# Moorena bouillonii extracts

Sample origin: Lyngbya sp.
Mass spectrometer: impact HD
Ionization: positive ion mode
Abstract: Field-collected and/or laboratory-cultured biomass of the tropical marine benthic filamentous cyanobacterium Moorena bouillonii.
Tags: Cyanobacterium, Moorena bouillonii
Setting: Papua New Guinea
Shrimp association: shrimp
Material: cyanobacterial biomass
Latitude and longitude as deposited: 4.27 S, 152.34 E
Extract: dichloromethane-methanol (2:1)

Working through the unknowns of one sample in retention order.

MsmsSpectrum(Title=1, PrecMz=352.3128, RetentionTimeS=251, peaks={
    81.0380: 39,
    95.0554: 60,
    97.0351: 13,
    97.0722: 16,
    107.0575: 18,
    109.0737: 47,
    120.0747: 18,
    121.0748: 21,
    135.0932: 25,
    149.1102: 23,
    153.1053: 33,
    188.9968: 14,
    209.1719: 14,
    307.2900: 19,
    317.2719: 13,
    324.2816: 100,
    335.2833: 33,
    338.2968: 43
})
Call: Losses from the precursor: C2H4 to 324.2816, CH3NO to 307.2900. No confident formula. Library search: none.

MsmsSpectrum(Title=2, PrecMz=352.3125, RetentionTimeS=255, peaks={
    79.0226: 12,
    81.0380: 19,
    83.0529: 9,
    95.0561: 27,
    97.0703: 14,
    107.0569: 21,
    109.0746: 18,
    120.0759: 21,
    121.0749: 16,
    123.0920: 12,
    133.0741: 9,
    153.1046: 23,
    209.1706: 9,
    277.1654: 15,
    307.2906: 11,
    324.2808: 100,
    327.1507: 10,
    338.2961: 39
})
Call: Losses from the precursor: C2H4 to 324.2808, CH3NO to 307.2906. By mass alone: 123.0920 C7H11N2+. No confident formula. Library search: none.

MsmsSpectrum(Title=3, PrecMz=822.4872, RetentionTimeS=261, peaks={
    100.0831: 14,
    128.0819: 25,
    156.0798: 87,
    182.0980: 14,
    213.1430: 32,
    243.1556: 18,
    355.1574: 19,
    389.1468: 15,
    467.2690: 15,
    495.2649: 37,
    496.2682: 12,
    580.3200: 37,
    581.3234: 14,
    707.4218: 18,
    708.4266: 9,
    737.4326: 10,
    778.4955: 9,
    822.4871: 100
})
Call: Losses from the precursor: CO2 to 778.4955. By mass alone: 128.0819 C5H10N3O+. No confident formula. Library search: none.

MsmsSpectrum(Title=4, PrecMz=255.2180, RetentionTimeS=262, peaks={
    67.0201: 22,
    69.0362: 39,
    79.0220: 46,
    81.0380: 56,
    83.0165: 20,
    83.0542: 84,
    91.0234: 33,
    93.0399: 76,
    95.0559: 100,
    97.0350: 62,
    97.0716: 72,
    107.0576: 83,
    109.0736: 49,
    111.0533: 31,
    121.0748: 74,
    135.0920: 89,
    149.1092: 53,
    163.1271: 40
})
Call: No confident formula. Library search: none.

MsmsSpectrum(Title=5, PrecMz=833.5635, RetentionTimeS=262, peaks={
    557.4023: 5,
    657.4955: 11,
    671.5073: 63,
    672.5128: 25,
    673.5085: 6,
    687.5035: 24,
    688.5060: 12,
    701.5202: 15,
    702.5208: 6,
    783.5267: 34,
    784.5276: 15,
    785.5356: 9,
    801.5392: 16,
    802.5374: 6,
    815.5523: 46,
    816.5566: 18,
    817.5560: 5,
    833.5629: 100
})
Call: Losses from the precursor: H2O to 815.5523, C5H8O4 to 701.5202, C6H10O4 to 687.5035, C6H10O5 to 671.5073. No confident formula. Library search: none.

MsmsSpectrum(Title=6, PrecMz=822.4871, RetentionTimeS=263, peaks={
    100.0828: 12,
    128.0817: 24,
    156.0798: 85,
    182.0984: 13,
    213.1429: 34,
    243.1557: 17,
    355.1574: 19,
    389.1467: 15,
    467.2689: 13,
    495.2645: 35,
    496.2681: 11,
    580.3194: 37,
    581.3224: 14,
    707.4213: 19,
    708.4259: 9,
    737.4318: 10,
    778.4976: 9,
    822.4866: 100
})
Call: Losses from the precursor: CO2 to 778.4976. By mass alone: 128.0817 C5H10N3O+. No confident formula. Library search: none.

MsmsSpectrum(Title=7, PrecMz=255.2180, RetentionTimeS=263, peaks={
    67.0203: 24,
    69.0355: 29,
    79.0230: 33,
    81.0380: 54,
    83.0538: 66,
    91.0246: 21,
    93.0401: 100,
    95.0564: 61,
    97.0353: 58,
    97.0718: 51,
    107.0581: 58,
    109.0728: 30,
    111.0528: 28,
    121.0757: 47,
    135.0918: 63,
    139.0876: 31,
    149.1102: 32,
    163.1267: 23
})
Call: No confident formula. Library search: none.

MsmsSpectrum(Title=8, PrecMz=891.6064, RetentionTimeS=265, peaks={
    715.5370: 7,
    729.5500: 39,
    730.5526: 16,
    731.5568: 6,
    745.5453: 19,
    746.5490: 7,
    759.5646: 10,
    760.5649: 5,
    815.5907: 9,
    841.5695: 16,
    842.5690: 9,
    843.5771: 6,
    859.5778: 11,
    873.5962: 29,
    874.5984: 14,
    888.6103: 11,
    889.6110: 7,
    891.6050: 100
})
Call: Losses from the precursor: H2O to 873.5962, CH4O to 859.5778, C6H10O4 to 745.5453, C6H10O5 to 729.5500. No confident formula. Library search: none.

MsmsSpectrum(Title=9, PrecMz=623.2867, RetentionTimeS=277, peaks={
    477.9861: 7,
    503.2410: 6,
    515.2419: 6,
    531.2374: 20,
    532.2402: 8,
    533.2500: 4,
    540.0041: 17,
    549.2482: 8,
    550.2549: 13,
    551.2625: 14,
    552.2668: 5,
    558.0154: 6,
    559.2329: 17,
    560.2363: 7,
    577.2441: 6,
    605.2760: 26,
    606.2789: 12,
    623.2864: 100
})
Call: Losses from the precursor: H2O to 605.2760, C2H6O to 577.2441. No confident formula. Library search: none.

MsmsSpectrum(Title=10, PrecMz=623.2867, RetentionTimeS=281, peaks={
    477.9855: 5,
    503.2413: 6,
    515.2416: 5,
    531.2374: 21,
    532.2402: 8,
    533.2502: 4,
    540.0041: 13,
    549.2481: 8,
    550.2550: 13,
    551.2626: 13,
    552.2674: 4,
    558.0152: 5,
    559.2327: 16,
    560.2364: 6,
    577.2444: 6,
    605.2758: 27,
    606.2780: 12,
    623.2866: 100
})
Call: Losses from the precursor: H2O to 605.2758, C2H6O to 577.2444. Tentative formulas, best first: C34H41F2N4O3S+ (77% of fragment height); C35H42F2N2O4P+ (77% of fragment height). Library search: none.

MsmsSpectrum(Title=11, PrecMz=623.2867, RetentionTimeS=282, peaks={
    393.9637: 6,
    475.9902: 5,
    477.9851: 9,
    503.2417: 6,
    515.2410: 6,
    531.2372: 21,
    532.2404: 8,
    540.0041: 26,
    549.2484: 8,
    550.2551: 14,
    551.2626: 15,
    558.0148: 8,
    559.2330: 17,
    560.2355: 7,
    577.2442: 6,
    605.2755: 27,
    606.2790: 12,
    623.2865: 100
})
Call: Losses from the precursor: H2O to 605.2755, C2H6O to 577.2442. No confident formula. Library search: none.

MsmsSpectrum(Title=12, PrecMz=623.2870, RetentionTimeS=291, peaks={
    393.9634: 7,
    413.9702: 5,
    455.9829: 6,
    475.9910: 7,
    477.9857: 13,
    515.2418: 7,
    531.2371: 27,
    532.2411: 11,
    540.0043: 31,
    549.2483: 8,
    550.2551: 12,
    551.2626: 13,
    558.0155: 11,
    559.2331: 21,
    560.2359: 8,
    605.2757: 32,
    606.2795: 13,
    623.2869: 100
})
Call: Losses from the precursor: H2O to 605.2757. No confident formula. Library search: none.

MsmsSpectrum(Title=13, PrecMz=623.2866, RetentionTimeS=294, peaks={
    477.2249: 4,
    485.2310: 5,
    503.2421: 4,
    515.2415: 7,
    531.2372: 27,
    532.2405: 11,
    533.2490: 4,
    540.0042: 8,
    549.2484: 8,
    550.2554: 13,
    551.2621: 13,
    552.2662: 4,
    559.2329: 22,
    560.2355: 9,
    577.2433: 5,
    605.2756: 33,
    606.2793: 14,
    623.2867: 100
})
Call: Losses from the precursor: H2O to 605.2756, C2H6O to 577.2433. No confident formula. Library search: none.

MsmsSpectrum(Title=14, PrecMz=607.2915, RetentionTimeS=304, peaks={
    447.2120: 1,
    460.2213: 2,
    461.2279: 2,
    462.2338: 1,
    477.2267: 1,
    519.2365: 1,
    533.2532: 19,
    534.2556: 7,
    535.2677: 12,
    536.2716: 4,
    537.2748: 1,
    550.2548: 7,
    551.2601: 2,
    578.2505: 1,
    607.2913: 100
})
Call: Best ion formula, uncertain: C36H39N4O5+. Another ion of the same compound would help confirm this.

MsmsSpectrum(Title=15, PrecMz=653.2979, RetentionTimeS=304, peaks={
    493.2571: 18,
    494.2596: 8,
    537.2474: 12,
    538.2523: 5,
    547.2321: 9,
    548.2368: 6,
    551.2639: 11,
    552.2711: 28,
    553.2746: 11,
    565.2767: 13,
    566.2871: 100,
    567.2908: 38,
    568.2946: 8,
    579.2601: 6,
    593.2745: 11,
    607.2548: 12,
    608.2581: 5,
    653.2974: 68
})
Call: Best ion formula, uncertain: C37H41N4O7+.

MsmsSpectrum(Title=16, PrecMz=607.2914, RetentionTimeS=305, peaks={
    447.2135: 1,
    460.2206: 2,
    461.2279: 2,
    463.2107: 1,
    477.2241: 1,
    478.2319: (1, "C27H32N3O5+"),
    519.2361: 1,
    533.2527: (18, "C33H33N4O3+ (loss of C3H6O2)"),
    534.2554: 7,
    535.2671: 12,
    536.2708: 4,
    537.2745: 1,
    550.2559: (10, "C33H34N4O4+•"),
    551.2589: 3,
    578.2512: 1,
    607.2912: (100, "C36H39N4O5+ (precursor)")
})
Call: Best ion formula, uncertain: C36H39N4O5+. Another ion of the same compound would help confirm this. Estimated probability 0.56.

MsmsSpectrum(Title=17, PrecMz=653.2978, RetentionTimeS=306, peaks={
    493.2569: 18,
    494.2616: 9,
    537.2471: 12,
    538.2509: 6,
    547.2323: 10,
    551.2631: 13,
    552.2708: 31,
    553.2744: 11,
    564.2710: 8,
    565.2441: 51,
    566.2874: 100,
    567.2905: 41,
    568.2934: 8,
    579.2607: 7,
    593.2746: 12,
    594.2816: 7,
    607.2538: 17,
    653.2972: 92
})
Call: Best ion formula, uncertain: C37H41N4O7+.

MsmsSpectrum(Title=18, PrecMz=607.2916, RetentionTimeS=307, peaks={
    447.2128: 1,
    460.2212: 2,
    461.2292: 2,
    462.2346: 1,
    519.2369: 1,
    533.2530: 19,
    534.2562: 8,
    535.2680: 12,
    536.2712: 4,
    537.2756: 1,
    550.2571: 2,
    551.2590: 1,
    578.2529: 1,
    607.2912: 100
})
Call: Best ion formula, uncertain: C36H39N4O5+. Another ion of the same compound would help confirm this.

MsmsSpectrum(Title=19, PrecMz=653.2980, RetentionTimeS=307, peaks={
    493.2574: (17, "C30H37O6+"),
    494.2616: 8,
    503.2400: 5,
    537.2474: (13, "C29H35N3O7+•"),
    538.2517: 5,
    547.2325: (8, "C33H31N4O4+"),
    551.2654: (8, "C33H35N4O4+"),
    552.2696: 9,
    564.2701: (6, "C31H38N3O7+ (loss of C6H3N)"),
    565.2437: (92, "C33H33N4O5+ (loss of C4H8O2)"),
    566.2860: 97,
    567.2905: 39,
    568.2918: 7,
    593.2759: (11, "C35H37N4O5+ (loss of C2H4O2)"),
    594.2801: 9,
    607.2546: (21, "C35H35N4O6+ (loss of C2H6O)"),
    608.2589: 9,
    653.2968: (100, "C37H41N4O7+ (precursor)")
})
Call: Likely formula C37H40N4O7 ([M+H]+, ion C37H41N4O7+). A better scan would help confirm this. Estimated probability 0.78.

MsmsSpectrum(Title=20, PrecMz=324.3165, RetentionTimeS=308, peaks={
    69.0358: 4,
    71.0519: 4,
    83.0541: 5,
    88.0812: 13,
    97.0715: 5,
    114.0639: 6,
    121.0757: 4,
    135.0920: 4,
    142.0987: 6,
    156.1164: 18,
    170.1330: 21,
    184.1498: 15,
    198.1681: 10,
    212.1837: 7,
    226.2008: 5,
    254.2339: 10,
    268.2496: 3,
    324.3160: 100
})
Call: By mass alone: 121.0757 C7H9N2+. No confident formula. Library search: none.

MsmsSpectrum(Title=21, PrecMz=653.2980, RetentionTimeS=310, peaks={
    503.2407: 5,
    521.2510: 5,
    565.2432: (100, "C33H33N4O5+ (loss of C4H8O2)"),
    566.2465: 40,
    567.2488: 8,
    594.2827: 5,
    607.2539: (10, "C35H35N4O6+ (loss of C2H6O)"),
    651.3184: 5,
    653.2969: (44, "C37H41N4O7+ (precursor)")
})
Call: Likely formula C37H40N4O7 ([M+H]+, ion C37H41N4O7+). Likely class: Tetrapyrroles and derivatives. A better scan would help confirm this. Estimated probability 0.74.

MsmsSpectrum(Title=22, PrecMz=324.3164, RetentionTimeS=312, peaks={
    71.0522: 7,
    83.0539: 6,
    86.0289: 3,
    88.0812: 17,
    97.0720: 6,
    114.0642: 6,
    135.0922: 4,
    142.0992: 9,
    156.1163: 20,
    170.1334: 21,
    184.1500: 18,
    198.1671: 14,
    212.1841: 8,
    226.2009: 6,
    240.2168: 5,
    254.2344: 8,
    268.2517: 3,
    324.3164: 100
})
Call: No confident formula. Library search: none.

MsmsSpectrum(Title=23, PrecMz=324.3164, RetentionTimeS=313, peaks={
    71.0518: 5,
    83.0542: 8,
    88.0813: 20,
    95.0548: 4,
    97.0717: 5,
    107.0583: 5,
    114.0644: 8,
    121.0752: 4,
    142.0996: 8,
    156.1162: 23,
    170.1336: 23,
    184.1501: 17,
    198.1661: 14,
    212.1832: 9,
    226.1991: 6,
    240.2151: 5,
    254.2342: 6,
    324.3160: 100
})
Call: No confident formula. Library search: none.

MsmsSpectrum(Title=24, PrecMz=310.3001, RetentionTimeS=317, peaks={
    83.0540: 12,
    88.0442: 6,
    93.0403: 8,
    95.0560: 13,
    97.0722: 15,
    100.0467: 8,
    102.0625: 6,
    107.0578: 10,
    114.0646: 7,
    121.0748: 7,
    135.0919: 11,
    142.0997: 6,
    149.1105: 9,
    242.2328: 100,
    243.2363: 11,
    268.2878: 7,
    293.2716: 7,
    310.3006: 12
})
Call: No confident formula. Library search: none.

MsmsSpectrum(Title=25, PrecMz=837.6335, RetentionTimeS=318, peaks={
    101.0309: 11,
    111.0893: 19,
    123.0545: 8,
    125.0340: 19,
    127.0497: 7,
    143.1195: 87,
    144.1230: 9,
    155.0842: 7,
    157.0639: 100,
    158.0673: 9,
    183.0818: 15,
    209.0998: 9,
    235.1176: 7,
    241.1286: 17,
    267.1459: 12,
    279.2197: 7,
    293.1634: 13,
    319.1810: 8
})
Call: By mass alone: 127.0497 C5H7N2O2+, 125.0340 C5H5N2O2+. No confident formula. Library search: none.
